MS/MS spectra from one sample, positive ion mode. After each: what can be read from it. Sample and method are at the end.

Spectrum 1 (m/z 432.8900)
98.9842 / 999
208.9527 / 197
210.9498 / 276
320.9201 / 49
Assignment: Reads as inorganic or metal-containing ion. tR 18.8 min.

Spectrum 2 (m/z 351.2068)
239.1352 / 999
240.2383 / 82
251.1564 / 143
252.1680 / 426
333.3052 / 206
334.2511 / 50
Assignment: The ion is C22H27N2O2+. A better scan would help confirm this. tR 19.6 min.

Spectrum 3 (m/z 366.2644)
91.0545 / 651 [C7H7+]
97.1014 / 208 [C7H13+]
128.9532 / 312
142.9385 / 218
240.2692 / 371
254.0435 / 241
274.2297 / 999 [C19H30O+•]
324.8521 / 276
330.3152 / 275
348.2141 / 348
Assignment: Ion formula probably C21H36NO4+. tR 17.1 min.

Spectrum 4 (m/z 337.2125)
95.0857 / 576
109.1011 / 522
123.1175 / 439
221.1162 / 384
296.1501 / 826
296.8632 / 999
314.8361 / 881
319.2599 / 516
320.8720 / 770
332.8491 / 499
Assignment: Low-mass fragments fit 123.1175 C9H15+, 109.1011 C8H13+, 95.0857 C7H11+. tR 16.9 min.

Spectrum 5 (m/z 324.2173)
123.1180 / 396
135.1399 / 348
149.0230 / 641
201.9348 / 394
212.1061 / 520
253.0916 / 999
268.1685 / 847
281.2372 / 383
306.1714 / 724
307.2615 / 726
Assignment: Ion formula probably C18H30NO4+. A better scan would help confirm this. tR 19.3 min.

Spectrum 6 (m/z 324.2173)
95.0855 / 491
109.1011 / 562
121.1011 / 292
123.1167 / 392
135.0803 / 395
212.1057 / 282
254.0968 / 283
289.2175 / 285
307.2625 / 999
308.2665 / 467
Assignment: Ion formula probably C18H30NO4+. tR 18.6 min.

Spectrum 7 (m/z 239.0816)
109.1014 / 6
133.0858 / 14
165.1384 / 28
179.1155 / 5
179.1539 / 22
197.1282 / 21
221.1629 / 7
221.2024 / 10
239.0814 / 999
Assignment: Low-mass fragments fit 109.1014 C8H13+. tR 19.9 min.

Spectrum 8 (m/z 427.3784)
95.0854 / 123 [C7H11+]
101.0597 / 527 [C5H9O2+]
109.1008 / 128 [C8H13+]
111.0441 / 999 [C6H7O2+]
129.0546 / 680 [C6H9O3+]
185.1169 / 155 [C10H17O3+]
203.1281 / 108 [C10H19O4+]
306.8537 / 107
328.8368 / 97
409.3110 / 116
Assignment: Likely formula C26H50O4 ([M+H]+, ion C26H51O4+). Class: Fatty Acyls. tR 18.9 min.
Chance of each structure for C26H50O4 [M+H]+: 21% bis(8-methylnonyl) hexanedioate, CC(C)CCCCCCCOC(=O)CCCCC(=O)OCCCCCCCC(C)C; 8% didecyl hexanedioate, CCCCCCCCCCOC(=O)CCCCC(=O)OCCCCCCCCCC; 3% bis(5-methyl-2-propan-2-ylhexyl) hexanedioate, CC(C)CCC(COC(=O)CCCCC(=O)OCC(CCC(C)C)C(C)C)C(C)C; 68% something else

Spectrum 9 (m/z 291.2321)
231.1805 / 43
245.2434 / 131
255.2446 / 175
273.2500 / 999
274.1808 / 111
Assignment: The ion is C19H31O2+. A better scan would help confirm this. Some main peaks are unassigned, so the spectrum may be mixed. tR 18.3 min.

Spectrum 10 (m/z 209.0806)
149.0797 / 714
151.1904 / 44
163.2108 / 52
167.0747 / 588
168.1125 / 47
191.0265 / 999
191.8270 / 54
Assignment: Ion formula probably C11H13O4+. Some main peaks are unassigned, so the spectrum may be mixed. tR 18.4 min.

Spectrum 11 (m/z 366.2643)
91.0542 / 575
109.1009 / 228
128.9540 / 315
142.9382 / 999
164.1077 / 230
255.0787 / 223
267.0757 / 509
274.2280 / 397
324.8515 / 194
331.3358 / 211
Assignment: Low-mass fragments fit 164.1077 C10H14NO+, 109.1009 C8H13+, 91.0542 C7H7+. Possible markers: 91.0542 (benzyl or tropylium). tR 18.3 min.

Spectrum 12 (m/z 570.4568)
124.9375 / 58
133.0858 / 999 [C6H13O3+]
177.1117 / 154 [C8H17O4+]
227.2001 / 121 [C14H27O2+]
465.2345 / 678
483.2448 / 406
Assignment: Likely formula C29H60O9 ([M+NH4]+, ion C29H64NO9+). Class: Organooxygen compounds. tR 19.9 min.
Chance of each structure for C29H60O9 [M+NH4]+: 43% CCCCCCCCCCCCCOCCOCCOCCOCCOCCOCCOCCOCCO; 15% CCCCCCCCCCCC(C)OCCOCCOCCOCCOCCOCCOCCOCCO; 5% CC(C)CCCCCCCCCCOCCOCCOCCOCCOCCOCCOCCOCCO; 37% something else

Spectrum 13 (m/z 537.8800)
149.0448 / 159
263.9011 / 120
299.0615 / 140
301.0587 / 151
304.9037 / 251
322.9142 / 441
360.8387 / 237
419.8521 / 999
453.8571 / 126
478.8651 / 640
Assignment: Reads as inorganic or metal-containing ion. tR 21.0 min.

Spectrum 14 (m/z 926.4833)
107.0490 / 69 [C7H7O+]
133.0646 / 50 [C9H9O+]
135.0802 / 855 [C9H11O+]
161.0958 / 86 [C11H13O+]
173.0957 / 272 [C12H13O+]
191.1062 / 999 [C12H15O2+]
325.1793 / 206 [C21H25O3+]
419.2213 / 63 [C27H31O4+]
457.2343 / 51 [C30H33O4+]
475.2456 / 170 [C30H35O5+]
Assignment: [M+NH4]+ of C57H64O10; a weak lead is CC(C)(c1ccc(OCC(O)COc2ccc(C(C)(C)c3ccc(OCC4CO4)cc3)cc2)cc1)c1ccc(OCC(O)COc2ccc(C(C)(C)c3ccc(OCC4CO4)cc3)cc2)cc1 or something close to it. Class: Benzene and substituted derivatives. tR 20.1 min.
Chance of each structure for C57H64O10 [M+NH4]+: 38% CC(C)(c1ccc(OCC(O)COc2ccc(C(C)(C)c3ccc(OCC4CO4)cc3)cc2)cc1)c1ccc(OCC(O)COc2ccc(C(C)(C)c3ccc(OCC4CO4)cc3)cc2)cc1; 62% something else

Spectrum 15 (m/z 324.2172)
95.0858 / 311 [C7H11+]
109.1016 / 295 [C8H13+]
121.1011 / 146 [C9H13+]
123.1171 / 210 [C9H15+]
135.1163 / 160 [C10H15+]
149.0231 / 224 [C8H5O3+]
271.2411 / 136
279.2680 / 218
289.2527 / 274
307.2634 / 999
Assignment: Ion formula probably C18H30NO4+. tR 17.6 min.

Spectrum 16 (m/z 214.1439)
98.0965 / 223 [C6H12N+]
100.1121 / 936 [C6H14N+]
123.0804 / 333 [C8H11O+ loss of C3H9NO2]
126.1278 / 191 [C8H16N+ loss of C3H4O3]
141.0004 / 912
143.1543 / 158
158.0267 / 327
169.1697 / 436
197.1176 / 151 [C11H17O3+ loss of NH3]
214.1452 / 999 [precursor]
Assignment: Likely formula C11H19NO3 ([M+H]+, ion C11H20NO3+). tR 18.8 min.

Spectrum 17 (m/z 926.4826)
107.0491 / 105 [C7H7O+]
133.0649 / 65 [C9H9O+]
135.0804 / 999 [C9H11O+]
161.0959 / 91 [C11H13O+]
173.0958 / 260 [C12H13O+]
191.1064 / 959 [C12H15O2+]
323.1635 / 77 [C21H23O3+]
325.1795 / 210 [C21H25O3+]
457.2366 / 59 [C30H33O4+]
475.2466 / 108 [C30H35O5+]
Assignment: [M+NH4]+ of C57H64O10; a weak lead is CC(C)(c1ccc(OCC(O)COc2ccc(C(C)(C)c3ccc(OCC4CO4)cc3)cc2)cc1)c1ccc(OCC(O)COc2ccc(C(C)(C)c3ccc(OCC4CO4)cc3)cc2)cc1 or something close to it. Class: Benzene and substituted derivatives. tR 21.1 min.
Chance of each structure for C57H64O10 [M+NH4]+: 38% CC(C)(c1ccc(OCC(O)COc2ccc(C(C)(C)c3ccc(OCC4CO4)cc3)cc2)cc1)c1ccc(OCC(O)COc2ccc(C(C)(C)c3ccc(OCC4CO4)cc3)cc2)cc1; 62% something else

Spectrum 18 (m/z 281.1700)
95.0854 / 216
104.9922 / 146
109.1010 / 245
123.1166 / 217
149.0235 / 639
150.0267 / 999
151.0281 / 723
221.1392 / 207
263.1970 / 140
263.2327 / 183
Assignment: Low-mass fragments fit 109.1010 C8H13+, 95.0854 C7H11+. tR 19.7 min.

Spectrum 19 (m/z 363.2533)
109.1010 / 116 [C8H13+]
123.1162 / 112 [C9H15+]
137.0959 / 140 [C9H13O+]
149.0232 / 999 [C8H5O3+]
149.1320 / 65 [C11H17+]
251.0463 / 264
307.1101 / 116
318.2769 / 81
320.8332 / 63
363.2586 / 99
Assignment: [M+H]+ of C22H34O4; a weak lead is Diheptyl phthalate, CCCCCCCOC(=O)c1ccccc1C(=O)OCCCCCCC or something close to it. tR 20.5 min.

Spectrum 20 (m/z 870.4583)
107.0492 / 83 [C7H7O+]
135.0804 / 999 [C9H11O+]
173.0958 / 65 [C12H13O+]
191.1063 / 180 [C12H15O2+]
267.1372 / 85 [C18H19O2+]
325.1792 / 100 [C21H25O3+]
419.2214 / 107 [C27H31O4+]
Assignment: Likely formula C54H60O9 ([M+NH4]+, ion C54H64NO9+). tR 19.2 min.
Chance of each structure for C54H60O9 [M+NH4]+: 20% CC(C)(c1ccc(O)cc1)c1ccc(OCC(O)COc2ccc(C(C)(C)c3ccc(OCC(O)COc4ccc(C(C)(C)c5ccc(OCC6CO6)cc5)cc4)cc3)cc2)cc1 (in silico); 4% CC1(C)c2ccc(cc2)OCC(O)COc2ccc(cc2)C(C)(C)c2ccc(cc2)OCC(O)COc2ccc(cc2)C(C)(C)c2ccc(cc2)OCC(O)COc2ccc1cc2; 76% something else

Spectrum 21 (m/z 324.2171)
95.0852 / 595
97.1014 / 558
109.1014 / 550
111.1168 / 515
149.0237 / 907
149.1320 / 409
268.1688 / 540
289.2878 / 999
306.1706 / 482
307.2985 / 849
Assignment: Ion formula probably C18H30NO4+. This spectrum alone may not be enough to confirm it. tR 20.4 min.

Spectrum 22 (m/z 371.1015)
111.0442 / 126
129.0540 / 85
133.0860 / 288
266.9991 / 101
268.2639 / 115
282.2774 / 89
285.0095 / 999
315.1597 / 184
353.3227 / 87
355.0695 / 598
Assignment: Reads as siloxane background ion. tR 20.6 min.

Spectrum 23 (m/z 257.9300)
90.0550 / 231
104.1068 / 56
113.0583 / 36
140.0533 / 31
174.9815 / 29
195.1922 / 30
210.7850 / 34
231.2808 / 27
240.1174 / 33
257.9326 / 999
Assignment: Unassigned. tR 19.9 min.

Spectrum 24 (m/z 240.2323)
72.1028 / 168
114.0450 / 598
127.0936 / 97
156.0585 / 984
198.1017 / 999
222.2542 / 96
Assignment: The ion is C15H30NO+. A better scan would help confirm this. Some main peaks are unassigned, so the spectrum may be mixed. tR 18.7 min.

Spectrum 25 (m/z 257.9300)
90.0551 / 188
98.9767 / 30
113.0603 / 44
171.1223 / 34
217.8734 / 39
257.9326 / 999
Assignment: No annotation. tR 17.7 min.

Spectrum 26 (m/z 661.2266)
149.0233 / 999 [C8H5O3+]
177.0545 / 45 [C10H9O3+]
193.0492 / 337 [C10H9O4+]
199.0750 / 126 [C13H11O2+]
217.0855 / 151 [C13H13O3+]
235.0961 / 56 [C13H15O4+]
341.0655 / 109 [C18H13O7+]
359.0760 / 101 [C18H15O8+]
401.1228 / 115 [C21H21O8+]
427.1384 / 43 [C23H23O8+]
Assignment: Ion formula probably C36H37O12+. tR 16.9 min.
Chance of each structure for C36H36O12 [M+H]+: 15% CC1(C)COC(=O)c2ccccc2C(=O)OCCOC(=O)c2ccccc2C(=O)OCC(C)(C)COC(=O)c2ccccc2C(=O)OC1 (in silico); 85% something else

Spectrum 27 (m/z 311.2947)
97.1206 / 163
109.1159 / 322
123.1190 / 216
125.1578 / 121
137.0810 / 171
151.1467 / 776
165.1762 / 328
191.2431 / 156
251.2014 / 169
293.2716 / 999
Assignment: Ion formula probably C20H39O2+. Some main peaks are unassigned, so the spectrum may be mixed. tR 18.5 min.

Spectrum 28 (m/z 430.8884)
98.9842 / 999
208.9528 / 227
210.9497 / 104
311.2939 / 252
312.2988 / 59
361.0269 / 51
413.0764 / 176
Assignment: Reads as inorganic or metal-containing ion. tR 18.8 min.

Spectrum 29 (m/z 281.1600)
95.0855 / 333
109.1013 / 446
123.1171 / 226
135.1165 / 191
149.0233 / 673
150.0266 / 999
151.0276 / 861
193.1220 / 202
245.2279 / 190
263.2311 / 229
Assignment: Unknown. tR 17.9 min.

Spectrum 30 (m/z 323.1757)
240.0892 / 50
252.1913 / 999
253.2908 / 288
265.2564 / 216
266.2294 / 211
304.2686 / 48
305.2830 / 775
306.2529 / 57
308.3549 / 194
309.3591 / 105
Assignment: The ion is C20H23N2O2+. A better scan would help confirm this. tR 18.2 min.

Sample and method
Source: Mus musculus; MERS coronavirus
Instrument: LTQ Orbitrap Velos
Time: day 7
Method: lipidomics LC-MS/MS positive mode, LTQ Orbitrap Velos, HSS T3
Treatment: icMERS-CoV MA1 infection, 5x10^4 pfu
Strain: C57BL/6J-hDPP4
Material: lung
Dose: 5x10^4 pfu
Dataset: Mouse lung lipidome response to an icMERS coronavirus MM001
Repository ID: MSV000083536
